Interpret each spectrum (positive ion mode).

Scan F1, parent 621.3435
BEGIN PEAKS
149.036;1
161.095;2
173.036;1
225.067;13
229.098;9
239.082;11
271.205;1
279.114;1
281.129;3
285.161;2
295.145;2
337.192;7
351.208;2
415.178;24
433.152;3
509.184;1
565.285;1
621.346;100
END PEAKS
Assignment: Ranked ion formulas (unconfirmed): C34H55O6P2+, score 0.51. If right, neutral C34H54O6P2, [M+H]+. Assuming C34H55O6P2+: fragments: 565.285 C30H47O6P2+, 415.178 C20H33O5P2+, 351.208 C20H32O3P+, 337.192 C19H30O3P+, 295.145 C16H24O3P+, 285.161 C15H26O3P+, 281.129 C15H22O3P+, 271.205 C19H27O+, 239.082 C12H16O3P+, 229.098 C11H18O3P+, 225.067 C11H14O3P+, 173.036 C7H10O3P+, 161.095 C11H13O+. Retention 42.4 min.

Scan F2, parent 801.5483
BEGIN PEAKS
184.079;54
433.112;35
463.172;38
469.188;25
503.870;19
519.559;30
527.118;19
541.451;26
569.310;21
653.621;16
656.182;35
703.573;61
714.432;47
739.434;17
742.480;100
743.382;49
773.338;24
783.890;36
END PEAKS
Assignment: Tentative composition C48H73N4O6+. Another ion of the same compound would help confirm this. Retention 43.6 min.

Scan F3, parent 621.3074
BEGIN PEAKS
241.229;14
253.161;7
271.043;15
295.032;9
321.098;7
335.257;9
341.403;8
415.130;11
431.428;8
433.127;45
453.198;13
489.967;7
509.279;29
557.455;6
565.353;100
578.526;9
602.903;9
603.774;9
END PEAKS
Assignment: Composition C33H51O7P2+; not identified further. This scan alone may not settle the call. Retention 43.9 min.

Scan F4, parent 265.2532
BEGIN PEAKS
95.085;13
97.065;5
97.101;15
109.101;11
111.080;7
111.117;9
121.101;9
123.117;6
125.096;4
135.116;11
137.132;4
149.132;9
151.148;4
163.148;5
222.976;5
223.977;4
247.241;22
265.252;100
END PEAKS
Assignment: Composition C18H33O+; not identified further. Retention 45.0 min.
Peaks: 95.085 C7H11+; 97.065 C6H9O+; 97.101 C7H13+; 109.101 C8H13+; 111.080 C7H11O+; 111.117 C8H15+; 121.101 C9H13+; 123.117 C9H15+; 125.096 C8H13O+; 135.116 C10H15+; 137.132 C10H17+; 149.132 C11H17+; 151.148 C11H19+; 163.148 C12H19+; 247.241 C18H31+ loss of H2O; 265.252 C18H33O+ precursor

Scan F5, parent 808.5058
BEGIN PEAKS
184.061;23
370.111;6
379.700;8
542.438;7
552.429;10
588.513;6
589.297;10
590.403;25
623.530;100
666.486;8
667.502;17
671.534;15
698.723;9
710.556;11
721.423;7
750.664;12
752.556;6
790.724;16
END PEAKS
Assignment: C44H75NO10P+; most likely C44H74NO10P as [M+H]+. No structure assigned. This scan alone may not settle the call. Retention 45.1 min.
Peaks: 588.513 C41H66NO+; 666.486 C38H69NO6P+; 667.502 C39H72O6P+

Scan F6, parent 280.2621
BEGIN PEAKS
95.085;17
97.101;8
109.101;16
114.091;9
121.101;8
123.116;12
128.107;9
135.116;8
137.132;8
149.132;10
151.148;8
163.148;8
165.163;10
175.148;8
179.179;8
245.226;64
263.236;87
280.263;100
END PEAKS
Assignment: Likely the lipid FA 18:2 amide (C18H33NO, [M+H]+). Retention 45.3 min.
Peaks: 95.085 C7H11+; 97.101 C7H13+; 109.101 C8H13+; 114.091 C6H12NO+; 121.101 C9H13+; 123.116 C9H15+; 128.107 C7H14NO+; 135.116 C10H15+; 137.132 C10H17+; 149.132 C11H17+; 151.148 C11H19+; 163.148 C12H19+; 165.163 C12H21+; 179.179 C13H23+; 245.226 C18H29+ loss of H2O + NH3; 263.236 C18H31O+ loss of NH3; 280.263 C18H34NO+ precursor

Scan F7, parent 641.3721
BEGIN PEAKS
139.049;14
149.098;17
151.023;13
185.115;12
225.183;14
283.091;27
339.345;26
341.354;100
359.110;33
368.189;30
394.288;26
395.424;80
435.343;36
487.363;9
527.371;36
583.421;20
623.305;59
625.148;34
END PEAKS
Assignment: Low-mass fragments fit 139.049 C6H7N2O2+. Retention 45.4 min.

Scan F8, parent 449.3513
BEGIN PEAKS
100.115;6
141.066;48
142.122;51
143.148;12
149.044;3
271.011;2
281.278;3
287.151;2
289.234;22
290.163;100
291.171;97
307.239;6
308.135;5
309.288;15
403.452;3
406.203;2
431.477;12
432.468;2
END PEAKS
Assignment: Low-mass fragments fit 142.122 C8H16NO+, 141.066 C6H9N2O2+. Retention 45.4 min.

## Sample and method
Organism: Mus musculus
Instrument: LTQ Orbitrap Velos
Treatment: West Nile virus E218A mutant
Material: brain cortex
Strain: C57BL/6J
Method: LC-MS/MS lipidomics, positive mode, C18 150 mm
Time: 4 days
Extract: MPLEx chloroform/methanol, lipid phase
Study: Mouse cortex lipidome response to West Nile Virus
